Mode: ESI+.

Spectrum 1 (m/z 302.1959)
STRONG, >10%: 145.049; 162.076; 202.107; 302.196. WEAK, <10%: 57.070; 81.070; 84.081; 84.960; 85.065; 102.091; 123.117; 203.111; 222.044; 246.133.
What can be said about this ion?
Likely CC1(C)CC(O)CC(C)(C)N1CCOC(=O)CCC(=O)O (C15H27NO5, [M+H]+). Estimated probability 0.73. Observed at 0.5 min.
Candidates for C15H27NO5 [M+H]+, with the chance of each: CC1(C)CC(O)CC(C)(C)N1CCOC(=O)CCC(=O)O, p=73%; not listed, p=27%

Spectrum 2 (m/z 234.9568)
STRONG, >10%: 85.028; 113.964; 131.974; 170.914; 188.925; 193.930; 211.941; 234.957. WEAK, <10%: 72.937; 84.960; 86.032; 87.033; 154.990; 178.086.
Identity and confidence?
Reads as inorganic or metal-containing ion. Estimated probability 0.80. Observed at 0.6 min.

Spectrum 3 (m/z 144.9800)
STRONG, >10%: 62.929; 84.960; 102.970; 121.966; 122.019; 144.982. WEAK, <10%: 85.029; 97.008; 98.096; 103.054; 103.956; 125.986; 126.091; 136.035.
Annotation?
Reads as inorganic or metal-containing ion. Estimated probability 0.80. Observed at 0.5 min.

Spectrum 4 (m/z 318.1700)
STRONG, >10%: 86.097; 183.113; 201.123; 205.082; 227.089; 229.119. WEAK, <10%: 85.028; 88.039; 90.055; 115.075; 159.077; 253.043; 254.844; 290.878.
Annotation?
Best ion formula, uncertain: C18H24NO4+. This scan alone may not settle the call. Observed at 0.6 min.

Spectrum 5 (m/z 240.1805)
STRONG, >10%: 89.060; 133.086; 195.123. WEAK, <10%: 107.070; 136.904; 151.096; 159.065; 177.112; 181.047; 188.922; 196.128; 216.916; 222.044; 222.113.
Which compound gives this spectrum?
Precursor loses C2H7N to 195.123. Likely 3,6,9,12-Tetraoxatetradecan-1-ol, CCOCCOCCOCCOCCO (C10H22O5, [M+NH4]+). Estimated probability 0.72. Observed at 0.5 min.
Candidates for C10H22O5 [M+NH4]+, with the chance of each: 3,6,9,12-Tetraoxatetradecan-1-ol, CCOCCOCCOCCOCCO, p=72%; not listed, p=28%

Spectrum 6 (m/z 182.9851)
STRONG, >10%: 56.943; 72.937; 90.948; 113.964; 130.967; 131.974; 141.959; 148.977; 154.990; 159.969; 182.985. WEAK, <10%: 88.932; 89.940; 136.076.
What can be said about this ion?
Reads as inorganic or metal-containing ion. Estimated probability 0.80. Observed at 0.6 min.

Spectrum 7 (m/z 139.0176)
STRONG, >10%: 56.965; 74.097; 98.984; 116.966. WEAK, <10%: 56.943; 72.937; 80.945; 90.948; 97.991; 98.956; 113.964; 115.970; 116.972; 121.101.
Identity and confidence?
Reads as inorganic or metal-containing ion. Estimated probability 0.80. Observed at 0.5 min.

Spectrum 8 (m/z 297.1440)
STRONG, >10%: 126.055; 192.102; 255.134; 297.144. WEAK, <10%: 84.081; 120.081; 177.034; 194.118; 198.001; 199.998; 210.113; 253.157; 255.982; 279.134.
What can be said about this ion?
Precursor loses C2H2O to 255.134. Likely formula C14H20N2O5 ([M+H]+, ion C14H21N2O5+). Estimated probability 0.84. Observed at 0.5 min.
Candidates for C14H20N2O5 [M+H]+, with the chance of each: CC(=O)NC(CCCCn1cc(O)c(=O)cc1C)C(=O)O (in silico), p=10%; CC(=O)NC(CCCCn1ccc(=O)c(O)c1C)C(=O)O (in silico), p=5%; CC(=O)NC(CCCCNCC(=O)c1ccco1)C(=O)O (in silico), p=3%; not listed, p=82%

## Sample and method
Species: Mus musculus
Acquired on: Q Exactive
Extract: methanol-water (4:1)
Material: serum
Treatment: sleep deprivation
Method: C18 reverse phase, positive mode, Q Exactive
Strain: C57BL/6N
Dataset: ONR Primary - plasma
Accession: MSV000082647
